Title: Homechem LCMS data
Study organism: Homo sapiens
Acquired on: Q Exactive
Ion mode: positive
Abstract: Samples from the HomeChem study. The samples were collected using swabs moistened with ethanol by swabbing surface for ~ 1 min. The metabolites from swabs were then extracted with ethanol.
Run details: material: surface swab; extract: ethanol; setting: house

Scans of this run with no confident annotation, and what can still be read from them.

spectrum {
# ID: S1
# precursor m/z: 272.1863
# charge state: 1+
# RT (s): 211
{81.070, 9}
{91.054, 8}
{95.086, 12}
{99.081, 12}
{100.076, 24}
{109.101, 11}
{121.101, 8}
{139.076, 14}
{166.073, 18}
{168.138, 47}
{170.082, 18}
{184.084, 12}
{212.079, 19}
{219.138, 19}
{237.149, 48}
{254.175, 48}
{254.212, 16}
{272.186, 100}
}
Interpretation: Ion formula C14H26NO4+; adduct and structure open. This scan alone may not settle the call. Confidence 0.95.
Peak formulas, by exact mass: 81.070 C6H9+ | 91.054 C7H7+ | 95.086 C7H11+ | 99.081 C6H11O+ | 109.101 C8H13+ | 139.076 C8H11O2+ | 168.138 C10H18NO+ | 170.082 C8H12NO3+ | 219.138 C14H19O2+ loss of 2 H2O + NH3 | 237.149 C14H21O3+ loss of H2O + NH3 | 254.175 C14H24NO3+ loss of H2O | 272.186 precursor

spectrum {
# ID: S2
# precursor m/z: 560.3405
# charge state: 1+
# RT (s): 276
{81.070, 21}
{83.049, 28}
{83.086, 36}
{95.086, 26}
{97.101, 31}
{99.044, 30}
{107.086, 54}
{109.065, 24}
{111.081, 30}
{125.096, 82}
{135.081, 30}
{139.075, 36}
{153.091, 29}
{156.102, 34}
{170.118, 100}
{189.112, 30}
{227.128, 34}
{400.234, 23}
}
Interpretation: Fragments with one fitting formula: 170.118 C9H16NO2+, 156.102 C8H14NO2+, 111.081 C7H11O+, 109.065 C7H9O+, 107.086 C8H11+, 99.044 C5H7O2+, 97.101 C7H13+, 95.086 C7H11+, 83.086 C6H11+, 83.049 C5H7O+, 81.070 C6H9+. Ranked ion formulas (unconfirmed): C32H50NO5S+ 0.26.

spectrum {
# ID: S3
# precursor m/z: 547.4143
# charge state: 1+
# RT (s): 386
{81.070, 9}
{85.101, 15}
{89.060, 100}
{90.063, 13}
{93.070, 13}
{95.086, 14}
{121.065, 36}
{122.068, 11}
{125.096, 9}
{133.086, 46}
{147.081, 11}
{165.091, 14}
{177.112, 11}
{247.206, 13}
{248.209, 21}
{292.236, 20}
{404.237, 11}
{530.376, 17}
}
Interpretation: Fragments with one fitting formula: 121.065 C8H9O+, 95.086 C7H11+, 93.070 C7H9+, 89.060 C4H9O2+, 85.101 C6H13+, 81.070 C6H9+.

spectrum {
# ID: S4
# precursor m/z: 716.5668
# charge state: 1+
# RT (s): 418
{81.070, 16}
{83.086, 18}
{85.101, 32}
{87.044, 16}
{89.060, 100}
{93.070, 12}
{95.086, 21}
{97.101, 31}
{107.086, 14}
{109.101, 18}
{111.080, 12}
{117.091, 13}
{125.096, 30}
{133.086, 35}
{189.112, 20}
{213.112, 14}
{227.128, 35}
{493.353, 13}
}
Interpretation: Ranked ion formulas (unconfirmed): C40H78NO9+ 0.76. The first would be C40H77NO9 as [M+H]+. Under C40H78NO9+: fragments: 227.128 C12H19O4+, 213.112 C11H17O4+, 189.112 C9H17O4+, 117.091 C6H13O2+, 111.080 C7H11O+, 109.101 C8H13+, 107.086 C8H11+, 97.101 C7H13+, 95.086 C7H11+, 93.070 C7H9+, 87.044 C4H7O2+, 85.101 C6H13+, 83.086 C6H11+, 81.070 C6H9+.

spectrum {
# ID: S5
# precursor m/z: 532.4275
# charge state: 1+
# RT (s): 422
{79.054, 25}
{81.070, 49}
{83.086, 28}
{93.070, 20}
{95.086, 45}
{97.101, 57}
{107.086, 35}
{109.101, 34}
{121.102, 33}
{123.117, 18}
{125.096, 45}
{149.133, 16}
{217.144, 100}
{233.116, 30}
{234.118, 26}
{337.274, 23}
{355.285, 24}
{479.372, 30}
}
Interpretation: Fragments with one fitting formula: 149.133 C11H17+, 123.117 C9H15+, 109.101 C8H13+, 107.086 C8H11+, 97.101 C7H13+, 95.086 C7H11+, 93.070 C7H9+, 83.086 C6H11+, 81.070 C6H9+, 79.054 C6H7+.

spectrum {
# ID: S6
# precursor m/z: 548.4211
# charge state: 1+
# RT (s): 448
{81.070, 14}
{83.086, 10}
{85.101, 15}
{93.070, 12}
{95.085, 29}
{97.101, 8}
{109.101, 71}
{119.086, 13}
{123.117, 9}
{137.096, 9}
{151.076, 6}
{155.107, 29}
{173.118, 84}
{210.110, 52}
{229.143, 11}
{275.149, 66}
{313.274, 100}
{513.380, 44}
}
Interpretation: Fragments with one fitting formula: 173.118 C9H17O3+, 155.107 C9H15O2+, 123.117 C9H15+, 119.086 C9H11+, 109.101 C8H13+, 97.101 C7H13+, 95.085 C7H11+, 93.070 C7H9+, 85.101 C6H13+, 83.086 C6H11+, 81.070 C6H9+.

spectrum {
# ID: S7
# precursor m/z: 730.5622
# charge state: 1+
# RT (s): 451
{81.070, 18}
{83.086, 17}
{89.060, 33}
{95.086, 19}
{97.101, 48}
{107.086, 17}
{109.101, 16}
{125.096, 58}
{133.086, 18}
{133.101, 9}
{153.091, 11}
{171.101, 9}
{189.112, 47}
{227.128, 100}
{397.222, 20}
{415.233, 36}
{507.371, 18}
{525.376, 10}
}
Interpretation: Fragments with one fitting formula: 109.101 C8H13+, 107.086 C8H11+, 97.101 C7H13+, 95.086 C7H11+, 89.060 C4H9O2+, 83.086 C6H11+, 81.070 C6H9+.
